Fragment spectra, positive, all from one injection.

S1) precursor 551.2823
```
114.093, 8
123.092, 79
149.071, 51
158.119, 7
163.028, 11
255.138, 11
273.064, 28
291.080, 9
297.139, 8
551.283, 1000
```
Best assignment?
Composition C24H48KO11+; not identified further. Another ion of the same compound would help confirm this. Retention time: 3.5 min.

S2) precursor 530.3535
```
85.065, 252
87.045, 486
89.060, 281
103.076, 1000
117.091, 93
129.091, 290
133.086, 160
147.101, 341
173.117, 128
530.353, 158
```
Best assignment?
[M+NH4]+ of C24H48O11; best candidate, uncertain: C=CCOCCOCCOCCOCCOCCOCCOCCOCCOCCOCCOC. Retention time: 3.5 min.
Candidates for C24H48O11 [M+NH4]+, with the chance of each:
- C=CCOCCOCCOCCOCCOCCOCCOCCOCCOCCOCCOC, p=0.53
- C=COCCCOCCOCCOCCOCCOCCOCCOCCOCCOCCOC, p=0.03
- other, p=0.44
Assigned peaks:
- m/z 530.353 C24H52NO11+ (precursor)
- m/z 173.117 C9H17O3+
- m/z 147.101 C7H15O3+
- m/z 133.086 C6H13O3+
- m/z 129.091 C7H13O2+
- m/z 117.091 C6H13O2+
- m/z 103.076 C5H11O2+
- m/z 89.060 C4H9O2+
- m/z 87.045 C4H7O2+
- m/z 85.065 C5H9O+

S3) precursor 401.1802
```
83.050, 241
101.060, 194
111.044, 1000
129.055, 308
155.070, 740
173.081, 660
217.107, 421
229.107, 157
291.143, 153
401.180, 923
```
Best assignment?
Reads as magnesium adduct ion (MgC13H33N2O8S+). Retention time: 3.5 min.

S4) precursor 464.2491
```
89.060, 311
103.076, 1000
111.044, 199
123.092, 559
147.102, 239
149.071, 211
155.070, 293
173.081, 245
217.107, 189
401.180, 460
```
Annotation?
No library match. No confident formula. By mass alone: 89.060 C4H9O2+. Retention time: 3.5 min.

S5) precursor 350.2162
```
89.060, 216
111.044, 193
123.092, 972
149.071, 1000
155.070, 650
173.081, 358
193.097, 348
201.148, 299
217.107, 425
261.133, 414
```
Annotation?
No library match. No confident formula. By mass alone: 89.060 C4H9O2+. Retention time: 3.5 min.

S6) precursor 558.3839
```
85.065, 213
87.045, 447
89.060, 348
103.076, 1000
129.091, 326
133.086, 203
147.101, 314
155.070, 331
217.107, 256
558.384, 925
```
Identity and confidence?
Likely formula C26H52O11 ([M+NH4]+, ion C26H56NO11+). A better scan would help confirm this. Retention time: 3.5 min.
Candidates, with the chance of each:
- COCCOCCOCCOCCOCCOCCOCCOCCOCCCCC(=O)OC(C)(C)C as [M+NH4]+ (in silico), p=0.06
- CCCNCCOCCOCCOCCOCCOCCOCCOCCOCCOCCOCCOC as [M+H]+, p=0.05
- other, p=0.89
Assigned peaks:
- m/z 558.384 C26H56NO11+ (precursor)
- m/z 217.107 C10H17O5+
- m/z 147.101 C7H15O3+
- m/z 133.086 C6H13O3+
- m/z 129.091 C7H13O2+
- m/z 103.076 C5H11O2+
- m/z 89.060 C4H9O2+
- m/z 87.045 C4H7O2+
- m/z 85.065 C5H9O+

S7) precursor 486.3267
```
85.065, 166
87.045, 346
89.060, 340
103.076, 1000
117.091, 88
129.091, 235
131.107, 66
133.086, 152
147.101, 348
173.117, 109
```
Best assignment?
[M+NH4]+ of C22H44O10; best candidate, uncertain: C=CCOCCOCCOCCOCCOCCOCCOCCOCCOCCOC. Retention time: 3.5 min.
Candidates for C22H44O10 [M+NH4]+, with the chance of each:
- C=CCOCCOCCOCCOCCOCCOCCOCCOCCOCCOC, p=0.61
- other, p=0.39
Assigned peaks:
- m/z 173.117 C9H17O3+
- m/z 147.101 C7H15O3+
- m/z 133.086 C6H13O3+
- m/z 131.107 C7H15O2+
- m/z 129.091 C7H13O2+
- m/z 117.091 C6H13O2+
- m/z 103.076 C5H11O2+
- m/z 89.060 C4H9O2+
- m/z 87.045 C4H7O2+
- m/z 85.065 C5H9O+

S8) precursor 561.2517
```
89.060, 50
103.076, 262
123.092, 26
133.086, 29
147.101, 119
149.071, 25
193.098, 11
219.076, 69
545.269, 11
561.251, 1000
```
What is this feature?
Likely formula C24H42O13 ([M+Na]+, ion C24H42NaO13+). Another ion of the same compound would help confirm this. Retention time: 3.5 min.
Assigned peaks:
- m/z 561.251 C24H42NaO13+ (precursor)
- m/z 147.101 C7H15O3+
- m/z 133.086 C6H13O3+
- m/z 103.076 C5H11O2+
- m/z 89.060 C4H9O2+

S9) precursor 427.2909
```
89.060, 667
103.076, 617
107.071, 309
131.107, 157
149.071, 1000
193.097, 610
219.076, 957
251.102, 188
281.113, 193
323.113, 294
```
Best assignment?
Tentative composition C20H43O9+. Some main peaks are unassigned, so the spectrum may be mixed. Retention time: 3.6 min.

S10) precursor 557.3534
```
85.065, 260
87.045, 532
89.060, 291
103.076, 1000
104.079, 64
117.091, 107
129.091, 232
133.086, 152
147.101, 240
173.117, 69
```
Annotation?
[M+H]+ of C26H52O12; best candidate, uncertain: C=CCOCCOCCOCCOCCOCCOCCOCCOCCOCCOCCOCCOC. Retention time: 3.6 min.
Candidates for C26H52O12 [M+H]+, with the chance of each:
- C=CCOCCOCCOCCOCCOCCOCCOCCOCCOCCOCCOCCOC, p=0.61
- COCCOCCOCCOCCOCCOCCOCCOCCOCCOCCOC1CCCCO1, p=0.06
- C=COCCCOCCOCCOCCOCCOCCOCCOCCOCCOCCOCCOC, p=0.03
- other, p=0.30
Assigned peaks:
- m/z 173.117 C9H17O3+
- m/z 147.101 C7H15O3+
- m/z 133.086 C6H13O3+
- m/z 129.091 C7H13O2+
- m/z 117.091 C6H13O2+
- m/z 103.076 C5H11O2+
- m/z 89.060 C4H9O2+
- m/z 87.045 C4H7O2+
- m/z 85.065 C5H9O+

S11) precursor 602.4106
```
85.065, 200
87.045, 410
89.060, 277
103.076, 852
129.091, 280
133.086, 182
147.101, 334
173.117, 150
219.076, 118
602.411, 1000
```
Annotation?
Tentative composition C28H60NO12+. Retention time: 3.6 min.
Candidates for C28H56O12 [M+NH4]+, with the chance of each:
- C=CCOCCOCCOCCOCCOCCOCCOCCOCCOCCOCCOCCOC(C)C, p=0.11
- other, p=0.89
Assigned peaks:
- m/z 602.411 C28H60NO12+ (precursor)
- m/z 173.117 C9H17O3+
- m/z 147.101 C7H15O3+
- m/z 133.086 C6H13O3+
- m/z 129.091 C7H13O2+
- m/z 103.076 C5H11O2+
- m/z 89.060 C4H9O2+
- m/z 87.045 C4H7O2+
- m/z 85.065 C5H9O+

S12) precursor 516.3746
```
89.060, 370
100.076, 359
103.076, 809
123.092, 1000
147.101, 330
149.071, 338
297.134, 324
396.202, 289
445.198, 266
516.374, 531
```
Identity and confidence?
Composition C24H54NO10+; not identified further. Retention time: 3.6 min.
Assigned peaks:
- m/z 516.374 C24H54NO10+ (precursor)
- m/z 147.101 C7H15O3+
- m/z 103.076 C5H11O2+
- m/z 89.060 C4H9O2+

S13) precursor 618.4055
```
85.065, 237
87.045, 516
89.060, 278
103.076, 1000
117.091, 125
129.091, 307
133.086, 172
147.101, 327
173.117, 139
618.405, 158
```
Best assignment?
[M+NH4]+ of C28H56O13; best candidate, uncertain: C=CCOCCOCCOCCOCCOCCOCCOCCOCCOCCOCCOCCOCCOC. Retention time: 3.6 min.
Candidates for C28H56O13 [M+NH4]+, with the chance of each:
- C=CCOCCOCCOCCOCCOCCOCCOCCOCCOCCOCCOCCOCCOC, p=0.58
- COCCOCCOCCOCCOCCOCCOCCOCCOCCOCCOCCOC1CCCCO1, p=0.05
- C=COCCCOCCOCCOCCOCCOCCOCCOCCOCCOCCOCCOCCOC, p=0.03
- other, p=0.34
Assigned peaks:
- m/z 618.405 C28H60NO13+ (precursor)
- m/z 173.117 C9H17O3+
- m/z 147.101 C7H15O3+
- m/z 133.086 C6H13O3+
- m/z 129.091 C7H13O2+
- m/z 117.091 C6H13O2+
- m/z 103.076 C5H11O2+
- m/z 89.060 C4H9O2+
- m/z 87.045 C4H7O2+
- m/z 85.065 C5H9O+

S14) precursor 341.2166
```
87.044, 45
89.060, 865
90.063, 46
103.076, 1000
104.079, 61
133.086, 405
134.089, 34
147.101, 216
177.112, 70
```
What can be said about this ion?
Tentatively COCCOCCOCCOCCOCCOCCOCCO or a related isomer (C15H32O8, [M+H]+). Retention time: 3.6 min.
Candidates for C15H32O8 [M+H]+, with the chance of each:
- COCCOCCOCCOCCOCCOCCOCCO, p=0.50
- other, p=0.50
Assigned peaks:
- m/z 177.112 C8H17O4+
- m/z 147.101 C7H15O3+
- m/z 133.086 C6H13O3+
- m/z 103.076 C5H11O2+
- m/z 89.060 C4H9O2+
- m/z 87.044 C4H7O2+

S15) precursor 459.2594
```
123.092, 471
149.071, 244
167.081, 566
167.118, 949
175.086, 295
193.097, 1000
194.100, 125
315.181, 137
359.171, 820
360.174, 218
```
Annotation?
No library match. Ranked ion formulas (unconfirmed): C24H35N4O5+ (score 0.21, explains 95%). Retention time: 3.6 min.

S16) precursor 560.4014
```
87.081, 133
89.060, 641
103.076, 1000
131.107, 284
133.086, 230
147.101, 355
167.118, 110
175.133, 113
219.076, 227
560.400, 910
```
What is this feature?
Tentative composition C26H58NO11+. Retention time: 3.6 min.
Assigned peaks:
- m/z 560.400 C26H58NO11+ (precursor)
- m/z 175.133 C9H19O3+
- m/z 147.101 C7H15O3+
- m/z 133.086 C6H13O3+
- m/z 131.107 C7H15O2+
- m/z 103.076 C5H11O2+
- m/z 89.060 C4H9O2+
- m/z 87.081 C5H11O+

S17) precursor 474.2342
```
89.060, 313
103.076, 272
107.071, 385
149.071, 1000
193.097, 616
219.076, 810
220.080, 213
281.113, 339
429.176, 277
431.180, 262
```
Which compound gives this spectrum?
Composition C22H36NO10+; not identified further. Another ion of the same compound would help confirm this. Retention time: 3.6 min.
Assigned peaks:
- m/z 429.176 C20H29O10+ loss of C2H7N
- m/z 107.071 C4H11O3+
- m/z 103.076 C5H11O2+
- m/z 89.060 C4H9O2+

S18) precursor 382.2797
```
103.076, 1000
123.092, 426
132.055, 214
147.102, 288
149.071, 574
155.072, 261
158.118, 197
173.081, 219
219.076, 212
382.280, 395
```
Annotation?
Tentative composition C18H40NO7+. A better scan would help confirm this. Retention time: 3.7 min.
Assigned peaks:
- m/z 382.280 C18H40NO7+ (precursor)
- m/z 158.118 C8H16NO2+
- m/z 147.102 C7H15O3+
- m/z 103.076 C5H11O2+

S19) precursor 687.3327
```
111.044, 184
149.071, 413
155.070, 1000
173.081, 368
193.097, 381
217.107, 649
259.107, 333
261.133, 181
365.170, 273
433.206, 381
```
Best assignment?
Tentative composition C32H51N2O14+. Retention time: 3.7 min.
Assigned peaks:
- m/z 365.170 C18H25N2O6+
- m/z 261.133 C12H21O6+
- m/z 259.107 C14H15N2O3+
- m/z 217.107 C10H17O5+
- m/z 193.097 C10H13N2O2+
- m/z 149.071 C8H9N2O+
- m/z 111.044 C6H7O2+

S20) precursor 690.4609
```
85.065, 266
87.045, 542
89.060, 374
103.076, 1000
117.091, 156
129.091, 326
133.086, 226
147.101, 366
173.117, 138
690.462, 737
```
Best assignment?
Tentative composition C32H68NO14+. Retention time: 3.7 min.
Assigned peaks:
- m/z 690.462 C32H68NO14+ (precursor)
- m/z 173.117 C9H17O3+
- m/z 147.101 C7H15O3+
- m/z 133.086 C6H13O3+
- m/z 129.091 C7H13O2+
- m/z 117.091 C6H13O2+
- m/z 103.076 C5H11O2+
- m/z 89.060 C4H9O2+
- m/z 87.045 C4H7O2+
- m/z 85.065 C5H9O+

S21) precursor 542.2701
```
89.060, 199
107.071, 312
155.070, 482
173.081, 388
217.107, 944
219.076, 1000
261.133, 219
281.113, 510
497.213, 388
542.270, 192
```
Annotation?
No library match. No confident formula. Precursor loses C2H7N to 497.213. By mass alone: 107.071 C4H11O3+, 89.060 C4H9O2+. Retention time: 3.7 min.

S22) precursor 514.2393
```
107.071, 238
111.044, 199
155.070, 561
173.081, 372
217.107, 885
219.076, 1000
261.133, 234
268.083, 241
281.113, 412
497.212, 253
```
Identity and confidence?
Tentative composition C23H36N3O10+. Retention time: 3.7 min.
Assigned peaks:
- m/z 497.212 C23H33N2O10+ loss of NH3
- m/z 281.113 C13H17N2O5+
- m/z 268.083 C12H14NO6+
- m/z 261.133 C12H21O6+
- m/z 219.076 C11H11N2O3+
- m/z 217.107 C10H17O5+
- m/z 111.044 C6H7O2+
- m/z 107.071 C4H11O3+

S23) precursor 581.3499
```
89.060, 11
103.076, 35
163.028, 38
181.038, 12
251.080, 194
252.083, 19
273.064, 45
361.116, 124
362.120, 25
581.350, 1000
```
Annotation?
Composition C26H54NaO12+; not identified further. Another ion of the same compound would help confirm this. Retention time: 3.7 min.

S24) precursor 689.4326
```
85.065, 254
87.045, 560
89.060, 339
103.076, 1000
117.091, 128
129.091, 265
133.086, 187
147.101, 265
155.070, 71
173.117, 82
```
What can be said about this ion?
Tentative composition C32H65O15+. Retention time: 3.7 min.
Assigned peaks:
- m/z 173.117 C9H17O3+
- m/z 147.101 C7H15O3+
- m/z 133.086 C6H13O3+
- m/z 129.091 C7H13O2+
- m/z 117.091 C6H13O2+
- m/z 103.076 C5H11O2+
- m/z 89.060 C4H9O2+
- m/z 87.045 C4H7O2+
- m/z 85.065 C5H9O+

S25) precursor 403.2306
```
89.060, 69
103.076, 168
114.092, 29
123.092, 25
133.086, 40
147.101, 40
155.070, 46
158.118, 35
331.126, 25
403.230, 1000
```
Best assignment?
Tentative composition C18H36NaO8+. Retention time: 3.7 min.
Assigned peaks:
- m/z 403.230 C18H36NaO8+ (precursor)
- m/z 147.101 C7H15O3+
- m/z 133.086 C6H13O3+
- m/z 103.076 C5H11O2+
- m/z 89.060 C4H9O2+

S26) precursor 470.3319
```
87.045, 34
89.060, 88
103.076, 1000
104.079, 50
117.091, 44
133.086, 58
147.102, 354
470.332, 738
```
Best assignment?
Tentative composition C22H48NO9+. Another ion of the same compound would help confirm this. Retention time: 3.8 min.
Assigned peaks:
- m/z 470.332 C22H48NO9+ (precursor)
- m/z 147.102 C7H15O3+
- m/z 133.086 C6H13O3+
- m/z 117.091 C6H13O2+
- m/z 103.076 C5H11O2+
- m/z 89.060 C4H9O2+

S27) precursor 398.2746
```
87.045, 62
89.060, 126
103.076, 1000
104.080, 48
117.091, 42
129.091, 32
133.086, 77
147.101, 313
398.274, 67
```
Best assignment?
[M+NH4]+ of C18H36O8; best candidate, uncertain: C=CCOCCOCCOCCOCCOCCOCCOCCOC. Retention time: 3.8 min.
Candidates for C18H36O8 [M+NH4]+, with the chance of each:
- C=CCOCCOCCOCCOCCOCCOCCOCCOC, p=0.68
- other, p=0.32
Assigned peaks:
- m/z 398.274 C18H40NO8+ (precursor)
- m/z 147.101 C7H15O3+
- m/z 133.086 C6H13O3+
- m/z 117.091 C6H13O2+
- m/z 103.076 C5H11O2+
- m/z 89.060 C4H9O2+
- m/z 87.045 C4H7O2+

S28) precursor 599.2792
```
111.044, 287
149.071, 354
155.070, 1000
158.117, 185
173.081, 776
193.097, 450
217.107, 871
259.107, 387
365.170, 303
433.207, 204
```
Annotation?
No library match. Ranked ion formulas (unconfirmed): C28H43N2O12+ (score 0.19, explains 97%). Retention time: 3.8 min.

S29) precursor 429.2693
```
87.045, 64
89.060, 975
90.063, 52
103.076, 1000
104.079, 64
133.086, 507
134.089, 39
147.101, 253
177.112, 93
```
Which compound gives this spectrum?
[M+H]+ of C19H40O10, probably nonaethylene glycol monomethyl ether, COCCOCCOCCOCCOCCOCCOCCOCCOCCO. Retention time: 3.8 min.
Candidates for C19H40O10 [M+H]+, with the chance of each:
- nonaethylene glycol monomethyl ether, COCCOCCOCCOCCOCCOCCOCCOCCOCCO, p=0.76
- other, p=0.24
Assigned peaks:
- m/z 177.112 C8H17O4+
- m/z 147.101 C7H15O3+ from *CCOCCOCCOC
- m/z 133.086 C6H13O3+
- m/z 103.076 C5H11O2+ from *CCOCCOC
- m/z 89.060 C4H9O2+
- m/z 87.045 C4H7O2+

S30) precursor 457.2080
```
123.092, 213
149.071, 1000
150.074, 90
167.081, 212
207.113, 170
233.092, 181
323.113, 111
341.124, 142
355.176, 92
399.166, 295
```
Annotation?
Tentative composition C20H34NaO10+. Another ion of the same compound would help confirm this. Some main peaks are unassigned, so the spectrum may be mixed. Retention time: 3.8 min.

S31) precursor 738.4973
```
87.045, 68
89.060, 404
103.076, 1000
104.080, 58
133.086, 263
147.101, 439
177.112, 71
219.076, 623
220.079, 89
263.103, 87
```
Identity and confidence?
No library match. No confident formula. By mass alone: 89.060 C4H9O2+, 87.045 C4H7O2+. Retention time: 3.8 min.

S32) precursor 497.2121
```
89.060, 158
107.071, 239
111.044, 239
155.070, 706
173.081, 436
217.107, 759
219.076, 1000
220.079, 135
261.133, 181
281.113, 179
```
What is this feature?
Reads as magnesium adduct ion (MgC17H37N4O9S+). Retention time: 3.8 min.

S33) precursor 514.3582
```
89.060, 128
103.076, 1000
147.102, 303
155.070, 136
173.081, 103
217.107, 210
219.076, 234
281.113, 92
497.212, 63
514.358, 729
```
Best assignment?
Tentative composition C24H52NO10+. Another ion of the same compound would help confirm this. Retention time: 3.8 min.
Assigned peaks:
- m/z 514.358 C24H52NO10+ (precursor)
- m/z 217.107 C10H17O5+
- m/z 147.102 C7H15O3+
- m/z 103.076 C5H11O2+
- m/z 89.060 C4H9O2+

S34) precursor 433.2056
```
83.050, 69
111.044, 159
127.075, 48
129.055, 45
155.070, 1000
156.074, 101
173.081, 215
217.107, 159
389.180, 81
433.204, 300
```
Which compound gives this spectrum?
[M+H]+ of C20H32O10; best candidate, uncertain: 1,4,7,14,17,20-hexaoxacyclohexacosane-8,13,21,26-tetrone, O=C1CCCCC(=O)OCCOCCOC(=O)CCCCC(=O)OCCOCCO1. Class: Carboxylic acids and derivatives. Retention time: 3.8 min.
Candidates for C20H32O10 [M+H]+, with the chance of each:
- 1,4,7,14,17,20-hexaoxacyclohexacosane-8,13,21,26-tetrone, O=C1CCCCC(=O)OCCOCCOC(=O)CCCCC(=O)OCCOCCO1, p=0.67
- other, p=0.33
Assigned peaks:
- m/z 433.204 C20H33O10+ (precursor)
- m/z 389.180 C18H29O9+ loss of C2H4O
- m/z 217.107 C10H17O5+
- m/z 129.055 C6H9O3+
- m/z 127.075 C7H11O2+
- m/z 111.044 C6H7O2+
- m/z 83.050 C5H7O+

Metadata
Sample origin: Homo sapiens
Instrument: Q Exactive
Preparation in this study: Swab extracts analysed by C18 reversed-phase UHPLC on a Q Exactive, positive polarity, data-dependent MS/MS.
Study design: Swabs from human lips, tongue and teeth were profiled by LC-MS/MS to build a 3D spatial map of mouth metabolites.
Material: mouth swab
Method: C18 RP-UHPLC, Q Exactive, positive mode
Project: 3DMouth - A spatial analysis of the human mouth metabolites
